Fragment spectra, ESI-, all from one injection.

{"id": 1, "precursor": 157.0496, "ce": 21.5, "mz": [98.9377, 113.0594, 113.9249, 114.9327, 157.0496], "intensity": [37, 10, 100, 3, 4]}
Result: Likely inorganic or metal-containing ion. (p = 0.80) The spectrum may be mixed. tR 702 s.

{"id": 2, "precursor": 766.5014, "ce": 21.5, "z": "1-", "mz": [279.2012, 279.2330, 279.2647, 415.2216, 486.2627, 504.2740, 766.5042], "intensity": [3, 100, 2, 3, 3, 4, 80], "label": ["", "C18H31O2-", "", "", "", "", "C42H73NO9P- (precursor)"]}
Result: Likely formula C42H74NO9P ([M-H]-, ion C42H73NO9P-). Likely class: Glycerophospholipids. (p = 0.77). tR 704 s.
Structure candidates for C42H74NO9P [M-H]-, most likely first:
CCCCCC=CCC=CCCCCCCCC(=O)OCC(COP(=O)(O)OCCNC=O)OC(=O)CCCCCCCC=CCC=CCCCCC (in silico), p=0.15
something else, p=0.85

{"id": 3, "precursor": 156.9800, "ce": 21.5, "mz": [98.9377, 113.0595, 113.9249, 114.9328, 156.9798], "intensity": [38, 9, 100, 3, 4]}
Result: Likely inorganic or metal-containing ion. (p = 0.80). tR 706 s.

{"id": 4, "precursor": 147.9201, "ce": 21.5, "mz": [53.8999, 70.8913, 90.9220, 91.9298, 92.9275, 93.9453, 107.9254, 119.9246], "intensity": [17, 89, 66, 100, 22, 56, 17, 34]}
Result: Likely inorganic or metal-containing ion. (p = 0.80). tR 697 s.

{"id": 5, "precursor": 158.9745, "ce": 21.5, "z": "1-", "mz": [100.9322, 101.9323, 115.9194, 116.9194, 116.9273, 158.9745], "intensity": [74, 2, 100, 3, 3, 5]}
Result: Likely inorganic or metal-containing ion. (p = 0.80). tR 703 s.

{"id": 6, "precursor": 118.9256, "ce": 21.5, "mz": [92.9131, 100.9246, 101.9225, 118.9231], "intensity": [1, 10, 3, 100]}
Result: Likely inorganic or metal-containing ion. (p = 0.80) The spectrum may be mixed. tR 702 s.

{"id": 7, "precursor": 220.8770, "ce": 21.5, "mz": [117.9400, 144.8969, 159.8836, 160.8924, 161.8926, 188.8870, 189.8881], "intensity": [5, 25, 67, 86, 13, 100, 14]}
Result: Likely inorganic or metal-containing ion. (p = 0.80). tR 692 s.

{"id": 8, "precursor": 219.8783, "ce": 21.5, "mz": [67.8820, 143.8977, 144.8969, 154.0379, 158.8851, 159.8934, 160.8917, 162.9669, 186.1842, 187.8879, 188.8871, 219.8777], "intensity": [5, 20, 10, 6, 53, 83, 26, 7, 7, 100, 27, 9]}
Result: Likely inorganic or metal-containing ion. (p = 0.80). tR 692 s.

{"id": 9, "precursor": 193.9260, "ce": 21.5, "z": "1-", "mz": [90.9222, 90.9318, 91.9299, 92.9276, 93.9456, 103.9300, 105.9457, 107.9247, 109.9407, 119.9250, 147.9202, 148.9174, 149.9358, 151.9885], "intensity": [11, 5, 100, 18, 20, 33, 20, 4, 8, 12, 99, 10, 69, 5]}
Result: Likely inorganic or metal-containing ion. (p = 0.80). tR 703 s.

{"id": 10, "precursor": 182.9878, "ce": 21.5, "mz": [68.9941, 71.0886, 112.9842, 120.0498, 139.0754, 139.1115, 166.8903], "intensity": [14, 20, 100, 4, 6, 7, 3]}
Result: Likely inorganic or metal-containing ion. This scan alone may not settle the call. (p = 0.78) The spectrum may be mixed. tR 702 s.

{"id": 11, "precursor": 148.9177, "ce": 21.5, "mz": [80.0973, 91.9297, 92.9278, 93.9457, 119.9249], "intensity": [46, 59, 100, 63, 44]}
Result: Likely inorganic or metal-containing ion. (p = 0.65). tR 705 s.

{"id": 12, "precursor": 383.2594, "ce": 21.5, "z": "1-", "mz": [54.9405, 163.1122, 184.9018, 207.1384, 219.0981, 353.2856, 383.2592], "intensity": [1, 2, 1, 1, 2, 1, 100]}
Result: Best ion formula, uncertain: C25H35O3-. tR 703 s.

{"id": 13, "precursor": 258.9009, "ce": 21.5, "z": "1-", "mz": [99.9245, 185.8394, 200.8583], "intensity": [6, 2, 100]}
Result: Likely inorganic or metal-containing ion. (p = 0.65). tR 701 s.

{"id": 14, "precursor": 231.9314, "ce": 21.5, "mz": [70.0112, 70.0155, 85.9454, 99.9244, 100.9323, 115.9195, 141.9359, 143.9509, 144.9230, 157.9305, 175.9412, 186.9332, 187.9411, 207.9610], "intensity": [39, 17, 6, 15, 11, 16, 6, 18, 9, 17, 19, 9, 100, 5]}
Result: Likely inorganic or metal-containing ion. (p = 0.80). tR 701 s.

{"id": 15, "precursor": 561.4196, "ce": 21.5, "z": "1-", "mz": [180.9109, 227.2014, 307.8495, 327.9467, 333.2106, 561.4190], "intensity": [3, 45, 3, 3, 8, 100], "label": ["", "C14H27O2-", "", "", "C17H33O4S-", "C31H61O6S- (precursor)"]}
Result: Best ion formula, uncertain: C31H61O6S-. This scan alone may not settle the call. (p = 0.70). tR 705 s.

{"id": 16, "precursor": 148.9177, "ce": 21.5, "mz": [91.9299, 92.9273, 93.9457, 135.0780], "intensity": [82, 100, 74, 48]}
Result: Likely inorganic or metal-containing ion. (p = 0.65). tR 693 s.

{"id": 17, "precursor": 369.2185, "ce": 21.5, "z": "1-", "mz": [54.0188, 146.0599, 184.8975, 219.2478, 233.1657, 262.2732, 295.1812], "intensity": [15, 15, 16, 33, 60, 15, 100], "label": ["", "", "", "", "C14H21N2O-", "", "C19H23N2O-"]}
Result: Best ion formula, uncertain: C22H29N2O3-. This scan alone may not settle the call. (p = 0.82). tR 693 s.

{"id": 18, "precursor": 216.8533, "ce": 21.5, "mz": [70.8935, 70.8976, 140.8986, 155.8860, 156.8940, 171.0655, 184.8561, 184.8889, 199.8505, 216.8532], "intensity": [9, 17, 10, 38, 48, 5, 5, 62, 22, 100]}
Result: Likely inorganic or metal-containing ion. (p = 0.80) The spectrum may be mixed. tR 691 s.

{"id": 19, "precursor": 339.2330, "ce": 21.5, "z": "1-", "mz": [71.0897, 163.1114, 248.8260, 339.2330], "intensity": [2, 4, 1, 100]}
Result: Composition C23H31O2-; not identified further. tR 706 s.

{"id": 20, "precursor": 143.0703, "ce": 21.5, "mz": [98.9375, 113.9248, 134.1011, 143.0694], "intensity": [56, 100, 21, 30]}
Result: Likely inorganic or metal-containing ion. This scan alone may not settle the call. (p = 0.78) The spectrum may be mixed. tR 702 s.

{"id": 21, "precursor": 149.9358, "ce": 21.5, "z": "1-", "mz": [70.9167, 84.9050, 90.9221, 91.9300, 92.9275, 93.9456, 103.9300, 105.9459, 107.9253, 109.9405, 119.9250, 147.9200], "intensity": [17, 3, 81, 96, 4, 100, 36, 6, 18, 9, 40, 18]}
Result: Likely inorganic or metal-containing ion. (p = 0.80). tR 704 s.

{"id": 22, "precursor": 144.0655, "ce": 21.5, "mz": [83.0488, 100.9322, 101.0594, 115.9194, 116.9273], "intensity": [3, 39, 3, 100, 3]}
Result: Likely inorganic or metal-containing ion. (p = 0.80). tR 703 s.

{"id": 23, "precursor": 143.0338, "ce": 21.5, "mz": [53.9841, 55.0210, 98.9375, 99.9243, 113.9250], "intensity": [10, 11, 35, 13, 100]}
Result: Likely inorganic or metal-containing ion. (p = 0.80) The spectrum may be mixed. tR 700 s.

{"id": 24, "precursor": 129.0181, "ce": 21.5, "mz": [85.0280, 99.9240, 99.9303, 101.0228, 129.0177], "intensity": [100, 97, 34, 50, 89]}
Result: Likely inorganic or metal-containing ion. This scan alone may not settle the call. (p = 0.78) The spectrum may be mixed. tR 705 s.

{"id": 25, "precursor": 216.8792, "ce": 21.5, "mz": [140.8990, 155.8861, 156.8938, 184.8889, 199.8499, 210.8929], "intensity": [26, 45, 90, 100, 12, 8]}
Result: Likely inorganic or metal-containing ion. (p = 0.80). tR 701 s.

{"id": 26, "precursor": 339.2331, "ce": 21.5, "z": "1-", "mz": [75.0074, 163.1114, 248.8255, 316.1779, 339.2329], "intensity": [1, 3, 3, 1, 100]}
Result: Composition C23H31O2-; not identified further. tR 695 s.

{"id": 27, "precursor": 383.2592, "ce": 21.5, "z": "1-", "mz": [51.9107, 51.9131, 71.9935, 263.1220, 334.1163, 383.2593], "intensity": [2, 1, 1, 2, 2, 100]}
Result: Best ion formula, uncertain: C25H35O3-. tR 692 s.

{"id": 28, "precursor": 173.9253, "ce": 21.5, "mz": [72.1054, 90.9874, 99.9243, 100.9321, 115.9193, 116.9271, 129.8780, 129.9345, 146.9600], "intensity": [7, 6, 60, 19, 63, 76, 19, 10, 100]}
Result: Likely inorganic or metal-containing ion. (p = 0.80). tR 692 s.

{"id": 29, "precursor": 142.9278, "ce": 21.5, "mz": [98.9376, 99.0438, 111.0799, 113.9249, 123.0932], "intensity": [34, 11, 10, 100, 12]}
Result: Likely inorganic or metal-containing ion. (p = 0.65). tR 700 s.

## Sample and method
Organism or sample type: Solanum lycopersicum
MS platform: Thermo Q Exactive Plus Orbitrap
Study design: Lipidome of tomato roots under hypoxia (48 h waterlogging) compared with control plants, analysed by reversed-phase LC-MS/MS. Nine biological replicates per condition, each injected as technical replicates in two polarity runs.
Treatment: hypoxia (48 h waterlogging)
Material: roots
Method: C30 reversed phase, negative mode
Strain: Moneymaker
Extract: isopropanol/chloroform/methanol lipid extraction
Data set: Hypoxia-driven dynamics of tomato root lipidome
